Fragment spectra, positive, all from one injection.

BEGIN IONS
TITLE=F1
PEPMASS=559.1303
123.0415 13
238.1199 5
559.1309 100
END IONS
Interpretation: Likely siloxane background ion. A better scan would help confirm this. tR 8.3 min.

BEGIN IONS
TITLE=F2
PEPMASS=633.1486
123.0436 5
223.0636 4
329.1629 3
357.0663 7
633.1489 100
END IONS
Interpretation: Likely siloxane background ion. A better scan would help confirm this. tR 8.8 min.

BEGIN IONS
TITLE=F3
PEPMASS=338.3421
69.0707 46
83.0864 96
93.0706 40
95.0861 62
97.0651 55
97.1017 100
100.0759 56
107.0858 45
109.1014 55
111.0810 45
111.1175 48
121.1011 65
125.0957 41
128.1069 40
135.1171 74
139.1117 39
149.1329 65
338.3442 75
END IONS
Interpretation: C22H44NO+; most likely C22H43NO as [M+H]+. No structure assigned. Likely class: Fatty Acyls. tR 9.1 min.
Peak formulas, by exact mass: m/z 338.3442 precursor; m/z 149.1329 C11H17+; m/z 139.1117 C9H15O+; m/z 135.1171 C10H15+; m/z 128.1069 C7H14NO+; m/z 125.0957 C8H13O+; m/z 121.1011 C9H13+; m/z 111.1175 C8H15+; m/z 111.0810 C7H11O+; m/z 109.1014 C8H13+; m/z 107.0858 C8H11+; m/z 100.0759 C5H10NO+; m/z 97.1017 C7H13+; m/z 97.0651 C6H9O+; m/z 95.0861 C7H11+; m/z 93.0706 C7H9+; m/z 83.0864 C6H11+; m/z 69.0707 C5H9+

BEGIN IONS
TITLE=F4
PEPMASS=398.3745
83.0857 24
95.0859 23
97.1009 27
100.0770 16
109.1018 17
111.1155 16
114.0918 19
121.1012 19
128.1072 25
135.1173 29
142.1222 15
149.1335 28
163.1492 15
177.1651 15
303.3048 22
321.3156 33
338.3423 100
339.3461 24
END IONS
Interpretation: Low-mass fragments fit 163.1492 C12H19+, 149.1335 C11H17+, 135.1173 C10H15+, 128.1072 C7H14NO+, 121.1012 C9H13+, 114.0918 C6H12NO+, 109.1018 C8H13+, 95.0859 C7H11+, 83.0857 C6H11+. Formula candidates: C23H48N3O2+ (65% of fragment height). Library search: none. tR 9.2 min.

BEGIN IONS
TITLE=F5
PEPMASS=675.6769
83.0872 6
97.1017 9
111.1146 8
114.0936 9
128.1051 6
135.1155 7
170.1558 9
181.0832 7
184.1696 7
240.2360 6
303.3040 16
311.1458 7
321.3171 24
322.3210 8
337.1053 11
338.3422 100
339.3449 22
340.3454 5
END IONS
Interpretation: Ion formula C44H87N2O2+; adduct and structure open. A better scan would help confirm this. tR 9.2 min.
Peak formulas, by exact mass: m/z 338.3422 C22H44NO+; m/z 321.3171 C22H41O+; m/z 184.1696 C11H22NO+; m/z 97.1017 C7H13+

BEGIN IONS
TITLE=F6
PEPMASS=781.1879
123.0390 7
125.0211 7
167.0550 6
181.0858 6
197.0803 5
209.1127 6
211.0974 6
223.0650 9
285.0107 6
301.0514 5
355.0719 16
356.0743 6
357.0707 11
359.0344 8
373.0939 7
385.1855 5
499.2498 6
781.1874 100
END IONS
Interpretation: Likely siloxane background ion. A better scan would help confirm this. tR 9.8 min.

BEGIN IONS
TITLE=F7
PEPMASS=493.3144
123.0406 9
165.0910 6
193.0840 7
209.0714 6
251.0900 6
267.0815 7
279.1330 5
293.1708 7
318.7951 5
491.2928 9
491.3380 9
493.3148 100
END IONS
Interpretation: Tentative composition C26H46NaO7+. A better scan would help confirm this. tR 10.7 min.

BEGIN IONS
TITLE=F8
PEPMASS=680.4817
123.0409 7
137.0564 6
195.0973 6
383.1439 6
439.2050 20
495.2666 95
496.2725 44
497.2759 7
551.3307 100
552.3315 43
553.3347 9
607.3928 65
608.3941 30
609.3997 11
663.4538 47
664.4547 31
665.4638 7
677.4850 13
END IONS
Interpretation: Likely Tris(2,4-di-tert-butylphenyl)phosphate, CC(C)(C)c1ccc(OP(=O)(Oc2ccc(C(C)(C)C)cc2C(C)(C)C)Oc2ccc(C(C)(C)C)cc2C(C)(C)C)c(C(C)(C)C)c1 (C42H63O4P, [M+NH4]+). Likely class: Organic phosphoric acids and derivatives. tR 10.9 min.
Ranked candidates for C42H63O4P [M+NH4]+: Tris(2,4-di-tert-butylphenyl)phosphate, CC(C)(C)c1ccc(OP(=O)(Oc2ccc(C(C)(C)C)cc2C(C)(C)C)Oc2ccc(C(C)(C)C)cc2C(C)(C)C)c(C(C)(C)C)c1 0.79; other 0.21
Peak formulas, by exact mass: m/z 607.3928 C38H56O4P+ (C4H11N lost); m/z 551.3307 C34H48O4P+; m/z 495.2666 C30H40O4P+; m/z 439.2050 C26H32O4P+; m/z 383.1439 C22H24O4P+

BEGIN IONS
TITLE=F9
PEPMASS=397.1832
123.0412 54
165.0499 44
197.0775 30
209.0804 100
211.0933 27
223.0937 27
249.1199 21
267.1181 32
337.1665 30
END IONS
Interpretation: Tentative composition C18H30NaO8+. A better scan would help confirm this. tR 11.0 min.

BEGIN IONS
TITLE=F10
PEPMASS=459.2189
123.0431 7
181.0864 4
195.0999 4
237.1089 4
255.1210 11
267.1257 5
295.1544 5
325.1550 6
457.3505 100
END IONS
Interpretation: Reads as magnesium adduct ion (MgC16H38N3O8Cl+). A better scan would help confirm this. tR 11.2 min.

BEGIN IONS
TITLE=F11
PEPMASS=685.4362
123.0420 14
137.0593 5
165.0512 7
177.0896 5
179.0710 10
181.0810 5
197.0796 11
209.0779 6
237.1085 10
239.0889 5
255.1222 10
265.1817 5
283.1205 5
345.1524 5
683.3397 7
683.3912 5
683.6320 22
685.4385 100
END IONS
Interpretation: Likely siloxane background ion. A better scan would help confirm this. tR 11.3 min.

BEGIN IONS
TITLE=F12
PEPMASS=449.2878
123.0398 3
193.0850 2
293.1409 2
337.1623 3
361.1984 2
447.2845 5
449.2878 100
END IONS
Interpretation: Tentative composition C24H42NaO6+. This ion alone may not settle the call. tR 11.5 min.

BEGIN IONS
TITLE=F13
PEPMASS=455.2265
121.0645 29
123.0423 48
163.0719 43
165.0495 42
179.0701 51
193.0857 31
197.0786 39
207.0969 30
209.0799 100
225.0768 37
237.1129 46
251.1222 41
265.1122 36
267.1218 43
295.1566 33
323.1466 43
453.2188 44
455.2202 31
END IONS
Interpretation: Tentative composition C21H36NaO9+. This spectrum alone may not be enough to confirm it. tR 11.5 min.

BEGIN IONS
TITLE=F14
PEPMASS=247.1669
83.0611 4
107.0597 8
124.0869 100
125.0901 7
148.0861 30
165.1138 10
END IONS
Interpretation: Tentative composition C12H19N6+. tR 12.1 min.
Peak formulas, by exact mass: m/z 165.1138 C8H13N4+ (C4H6N2 lost); m/z 124.0869 C6H10N3+

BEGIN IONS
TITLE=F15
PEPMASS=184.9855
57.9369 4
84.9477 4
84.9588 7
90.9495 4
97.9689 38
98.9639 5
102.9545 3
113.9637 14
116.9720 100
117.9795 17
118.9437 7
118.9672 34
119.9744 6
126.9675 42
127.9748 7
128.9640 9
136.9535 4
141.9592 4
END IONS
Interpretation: Likely inorganic or metal-containing ion. tR 12.2 min.

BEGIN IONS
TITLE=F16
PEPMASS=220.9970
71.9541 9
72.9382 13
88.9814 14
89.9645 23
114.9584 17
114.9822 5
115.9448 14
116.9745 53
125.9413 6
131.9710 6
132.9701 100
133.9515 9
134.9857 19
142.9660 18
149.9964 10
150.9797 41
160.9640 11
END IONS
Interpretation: Likely inorganic or metal-containing ion. tR 12.3 min.

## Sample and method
Organism or sample type: Homo sapiens
Mass spectrometer: maXis
This injection: treatment: storage in freezer for 1 month; material: urine
Project: Urine Storage Study 5.16.22
Keywords: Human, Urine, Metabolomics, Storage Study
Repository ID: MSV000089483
